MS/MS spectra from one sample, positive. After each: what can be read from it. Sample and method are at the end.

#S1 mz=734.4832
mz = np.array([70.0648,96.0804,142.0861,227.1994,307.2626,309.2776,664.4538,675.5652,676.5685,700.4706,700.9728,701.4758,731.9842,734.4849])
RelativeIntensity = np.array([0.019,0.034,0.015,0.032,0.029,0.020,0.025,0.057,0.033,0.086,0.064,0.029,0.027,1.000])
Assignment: Small ions: 96.0804 C6H10N+, 70.0648 C4H8N+. Commonly read as 70.0648 (proline immonium), though other structures fit. Formula: undetermined. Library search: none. Elutes at 1451 s.

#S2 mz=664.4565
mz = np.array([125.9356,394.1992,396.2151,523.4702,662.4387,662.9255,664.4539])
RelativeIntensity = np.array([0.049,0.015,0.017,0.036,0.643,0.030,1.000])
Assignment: Tentative formulas, best first: C34H67NO9P+, score 0.40. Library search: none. Elutes at 1247 s.

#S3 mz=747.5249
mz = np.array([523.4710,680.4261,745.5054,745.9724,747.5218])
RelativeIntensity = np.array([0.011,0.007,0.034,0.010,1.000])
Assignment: Ion formula probably C38H76NaO12+. This ion alone may not settle the call. Elutes at 1270 s.

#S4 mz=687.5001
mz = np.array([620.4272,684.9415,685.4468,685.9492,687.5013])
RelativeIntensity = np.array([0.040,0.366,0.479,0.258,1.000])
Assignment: Reads as inorganic or metal-containing ion. (p = 0.80). Elutes at 1337 s.

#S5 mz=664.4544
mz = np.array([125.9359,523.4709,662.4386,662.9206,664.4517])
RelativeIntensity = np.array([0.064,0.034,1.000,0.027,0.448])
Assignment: Tentative formulas, best first: C34H67NO9P+, score 0.60. Top candidate: [M+H]+ of C34H66NO9P. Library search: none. Elutes at 1243 s.

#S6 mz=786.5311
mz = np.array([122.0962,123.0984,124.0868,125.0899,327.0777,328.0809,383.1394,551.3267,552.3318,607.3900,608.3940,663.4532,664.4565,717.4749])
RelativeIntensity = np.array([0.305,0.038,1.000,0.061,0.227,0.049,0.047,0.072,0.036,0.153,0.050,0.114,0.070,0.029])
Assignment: Small ions: 124.0868 C6H10N3+, 122.0962 C8H12N+. Formula: undetermined. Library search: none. Elutes at 1448 s.

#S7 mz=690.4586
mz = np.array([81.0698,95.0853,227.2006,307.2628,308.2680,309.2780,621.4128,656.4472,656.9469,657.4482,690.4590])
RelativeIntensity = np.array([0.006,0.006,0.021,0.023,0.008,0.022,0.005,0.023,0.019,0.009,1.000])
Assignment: Small ions: 95.0853 C7H11+, 81.0698 C6H9+. Formula: undetermined. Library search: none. Elutes at 1441 s.

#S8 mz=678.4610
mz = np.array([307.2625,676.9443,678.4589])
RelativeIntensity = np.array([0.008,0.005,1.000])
annotation = ["C20H35O2+","","precursor"]
Assignment: Ion formula probably C39H60N5O5+. This scan alone may not settle the call. (p = 0.70). Elutes at 1407 s.

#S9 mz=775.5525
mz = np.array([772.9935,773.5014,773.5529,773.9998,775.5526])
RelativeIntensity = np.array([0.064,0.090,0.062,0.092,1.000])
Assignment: Ion formula probably C40H80NaO12+. This ion alone may not settle the call. Elutes at 1348 s.

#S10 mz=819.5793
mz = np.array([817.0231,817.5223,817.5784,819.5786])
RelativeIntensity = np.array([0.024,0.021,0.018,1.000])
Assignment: Ion formula probably C42H84NaO13+. This ion alone may not settle the call. Elutes at 1351 s.

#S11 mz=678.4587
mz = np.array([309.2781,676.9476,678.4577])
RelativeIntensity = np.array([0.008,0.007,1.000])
annotation = ["C20H37O2+","","precursor"]
Assignment: Ion formula probably C39H60N5O5+. This scan alone may not settle the call. (p = 0.70). Elutes at 1404 s.

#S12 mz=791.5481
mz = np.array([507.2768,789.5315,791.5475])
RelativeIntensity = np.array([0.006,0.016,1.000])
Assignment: Ion formula probably C40H80NaO13+. This ion alone may not settle the call. Elutes at 1268 s.

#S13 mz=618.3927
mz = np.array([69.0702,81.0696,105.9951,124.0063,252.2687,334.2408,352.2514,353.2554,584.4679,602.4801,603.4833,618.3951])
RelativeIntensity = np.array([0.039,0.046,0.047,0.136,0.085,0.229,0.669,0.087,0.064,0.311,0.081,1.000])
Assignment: Small ions: 81.0696 C6H9+, 69.0702 C5H9+. Formula: undetermined. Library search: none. Elutes at 1299 s.

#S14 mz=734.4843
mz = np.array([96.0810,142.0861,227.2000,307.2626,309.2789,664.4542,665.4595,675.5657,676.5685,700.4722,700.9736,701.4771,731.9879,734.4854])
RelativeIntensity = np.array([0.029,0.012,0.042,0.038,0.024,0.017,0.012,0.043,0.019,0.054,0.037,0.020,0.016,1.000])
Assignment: Small ions: 96.0810 C6H10N+. Formula: undetermined. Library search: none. Elutes at 1452 s.

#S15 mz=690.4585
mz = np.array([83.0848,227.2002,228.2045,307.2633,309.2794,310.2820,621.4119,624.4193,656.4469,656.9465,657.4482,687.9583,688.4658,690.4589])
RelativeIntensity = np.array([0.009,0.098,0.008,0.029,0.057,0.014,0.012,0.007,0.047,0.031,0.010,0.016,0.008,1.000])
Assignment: Small ions: 83.0848 C6H11+. Formula: undetermined. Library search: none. Elutes at 1438 s.

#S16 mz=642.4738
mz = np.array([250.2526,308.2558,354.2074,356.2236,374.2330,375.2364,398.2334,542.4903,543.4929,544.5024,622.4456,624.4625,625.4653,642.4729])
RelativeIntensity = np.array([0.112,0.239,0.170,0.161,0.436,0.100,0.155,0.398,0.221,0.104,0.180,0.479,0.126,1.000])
annotation = ["C17H32N+","C17H35NNaO2+","C17H33NNaO3S+","C17H35NNaO3S+","C17H37NNaO4S+","","C19H37NNaO4S+","","","","","C34H67NNaO5S+ (H2O lost)","","precursor"]
Assignment: C34H69NNaO6S+; most likely C34H69NO6S as [M+Na]+. No structure assigned. Class: Fatty Acyls. This ion alone may not settle the call. (p = 0.88). Elutes at 1249 s.

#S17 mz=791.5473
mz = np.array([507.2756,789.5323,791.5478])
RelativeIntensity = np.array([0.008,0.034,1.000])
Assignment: Ion formula probably C40H80NaO13+. This ion alone may not settle the call. Elutes at 1267 s.

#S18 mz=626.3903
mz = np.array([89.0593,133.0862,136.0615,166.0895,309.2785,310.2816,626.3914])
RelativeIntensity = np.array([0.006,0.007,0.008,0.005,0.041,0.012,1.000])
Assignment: Small ions: 133.0862 C6H13O3+, 89.0593 C4H9O2+. Commonly read as 133.0862 (polyethylene glycol unit), 89.0593 (polyethylene glycol unit), though other structures fit. Formula: undetermined. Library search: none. Elutes at 1206 s.

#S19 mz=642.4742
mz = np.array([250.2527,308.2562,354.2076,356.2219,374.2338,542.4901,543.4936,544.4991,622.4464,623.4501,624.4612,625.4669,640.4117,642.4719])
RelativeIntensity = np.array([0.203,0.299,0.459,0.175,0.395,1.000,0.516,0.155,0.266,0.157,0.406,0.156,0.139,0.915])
annotation = ["C17H32N+","C17H35NNaO2+","C17H33NNaO3S+","C17H35NNaO3S+","C17H37NNaO4S+","","","","","","C34H67NNaO5S+ (H2O lost)","","","precursor"]
Assignment: C34H69NNaO6S+; most likely C34H69NO6S as [M+Na]+. No structure assigned. Class: Fatty Acyls. This ion alone may not settle the call. (p = 0.88). Elutes at 1246 s.

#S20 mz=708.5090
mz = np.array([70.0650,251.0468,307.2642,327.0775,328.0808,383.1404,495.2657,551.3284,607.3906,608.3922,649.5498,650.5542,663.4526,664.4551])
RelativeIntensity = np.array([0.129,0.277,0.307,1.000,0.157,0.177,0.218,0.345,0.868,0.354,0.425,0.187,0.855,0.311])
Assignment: Precursor loses C2H7N to 663.4526. Small ions: 70.0650 C4H8N+. Tentative formulas, best first: C37H76NO7P2+, score 0.36. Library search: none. Elutes at 1450 s.

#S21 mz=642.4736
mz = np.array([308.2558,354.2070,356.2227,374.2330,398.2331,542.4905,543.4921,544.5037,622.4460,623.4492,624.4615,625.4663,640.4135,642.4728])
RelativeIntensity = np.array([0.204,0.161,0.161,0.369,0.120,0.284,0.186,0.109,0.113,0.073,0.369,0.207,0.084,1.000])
annotation = ["C17H35NNaO2+","C17H33NNaO3S+","C17H35NNaO3S+","C17H37NNaO4S+","C19H37NNaO4S+","","","C34H67NNaO2+ (H2O4S lost)","","","C34H67NNaO5S+ (H2O lost)","","","precursor"]
Assignment: C34H69NNaO6S+; most likely C34H69NO6S as [M+Na]+. No structure assigned. Class: Fatty Acyls. This ion alone may not settle the call. (p = 0.88). Elutes at 1250 s.

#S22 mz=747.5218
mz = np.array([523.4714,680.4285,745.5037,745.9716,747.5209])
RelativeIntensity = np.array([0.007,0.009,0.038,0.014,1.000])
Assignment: Ion formula probably C38H76NaO12+. This ion alone may not settle the call. Elutes at 1266 s.

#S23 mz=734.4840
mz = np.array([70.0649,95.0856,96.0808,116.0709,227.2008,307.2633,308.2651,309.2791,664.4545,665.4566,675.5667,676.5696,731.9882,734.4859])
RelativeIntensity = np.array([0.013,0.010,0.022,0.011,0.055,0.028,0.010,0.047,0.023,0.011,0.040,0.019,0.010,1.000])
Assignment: Small ions: 116.0709 C5H10NO2+, 96.0808 C6H10N+, 95.0856 C7H11+, 70.0649 C4H8N+. Commonly read as 70.0649 (proline immonium), though other structures fit. Formula: undetermined. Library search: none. Elutes at 1455 s.

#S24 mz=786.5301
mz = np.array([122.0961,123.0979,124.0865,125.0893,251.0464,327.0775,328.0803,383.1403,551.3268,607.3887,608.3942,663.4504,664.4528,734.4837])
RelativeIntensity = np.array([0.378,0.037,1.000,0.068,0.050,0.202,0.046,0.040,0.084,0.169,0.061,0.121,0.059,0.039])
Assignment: Small ions: 124.0865 C6H10N3+, 122.0961 C8H12N+. Formula: undetermined. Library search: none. Elutes at 1451 s.

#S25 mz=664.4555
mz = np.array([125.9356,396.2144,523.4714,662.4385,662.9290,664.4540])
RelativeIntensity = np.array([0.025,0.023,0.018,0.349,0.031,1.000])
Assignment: Tentative formulas, best first: C34H67NO9P+, score 0.58. Top candidate: [M+H]+ of C34H66NO9P. Assuming C34H67NO9P+: assigned ions: 523.4714 C33H63O4+, 396.2144 C17H35NO7P+. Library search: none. Elutes at 1249 s.

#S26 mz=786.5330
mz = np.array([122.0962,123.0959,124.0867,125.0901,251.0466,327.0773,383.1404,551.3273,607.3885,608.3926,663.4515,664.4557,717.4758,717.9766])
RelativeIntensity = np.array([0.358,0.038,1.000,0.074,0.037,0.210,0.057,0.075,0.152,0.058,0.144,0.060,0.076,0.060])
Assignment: Small ions: 124.0867 C6H10N3+, 122.0962 C8H12N+. Formula: undetermined. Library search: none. Elutes at 1447 s.

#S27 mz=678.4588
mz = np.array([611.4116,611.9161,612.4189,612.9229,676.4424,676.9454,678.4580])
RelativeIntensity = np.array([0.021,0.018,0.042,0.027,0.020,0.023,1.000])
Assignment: Ion formula probably C39H60N5O5+. This scan alone may not settle the call. Elutes at 1395 s.

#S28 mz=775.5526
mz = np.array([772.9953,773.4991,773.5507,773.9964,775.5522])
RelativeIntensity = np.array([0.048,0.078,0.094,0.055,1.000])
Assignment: Ion formula probably C40H80NaO12+. This ion alone may not settle the call. Elutes at 1345 s.

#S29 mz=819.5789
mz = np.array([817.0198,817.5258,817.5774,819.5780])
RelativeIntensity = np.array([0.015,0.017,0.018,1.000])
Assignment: Ion formula probably C42H84NaO13+. This ion alone may not settle the call. Elutes at 1353 s.

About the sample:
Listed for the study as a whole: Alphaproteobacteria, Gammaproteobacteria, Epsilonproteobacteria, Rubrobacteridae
Instrument: maXis
Study design: Sixty difficult-to-grow marine and terrestrial bacterial strains from four phyla were cultivated and their intracellular metabolomes profiled by LC-MS/MS. The aim was to compare metabolic potential across strains and phyla and pre-select promising producers of novel natural products. The design has one extract per strain and no treatment groups.
Method: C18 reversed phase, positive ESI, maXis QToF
Material: bacterial cells
Extract: acetone extract of biomass
Title: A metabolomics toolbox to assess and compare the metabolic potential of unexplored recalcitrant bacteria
